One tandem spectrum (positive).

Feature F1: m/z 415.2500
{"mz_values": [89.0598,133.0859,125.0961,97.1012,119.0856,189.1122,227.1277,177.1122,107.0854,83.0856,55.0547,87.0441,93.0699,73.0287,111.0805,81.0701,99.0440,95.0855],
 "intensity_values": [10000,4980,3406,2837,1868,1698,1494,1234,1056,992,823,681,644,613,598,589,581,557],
 "assignment": ["","","C8H13O+","C7H13+","C9H11+","C9H17O4+","C12H19O4+","","C8H11+","C6H11+","C4H7+","C4H7O2+","C7H9+","C3H5O2+","C7H11O+","C6H9+","C5H7O2+","C7H11+"]}
ID: Tentative composition C25H35O5+. A better scan would help confirm this. Eluted at 3.8 min.

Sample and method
Source given for the study: environmental samples
MS platform: Q Exactive
Preparation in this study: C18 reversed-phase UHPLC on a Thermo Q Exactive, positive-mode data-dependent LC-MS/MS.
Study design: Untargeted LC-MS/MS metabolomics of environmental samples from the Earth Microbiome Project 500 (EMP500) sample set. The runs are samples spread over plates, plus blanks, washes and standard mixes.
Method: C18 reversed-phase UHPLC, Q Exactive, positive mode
Study: EMP 500 Metabolomics
MassIVE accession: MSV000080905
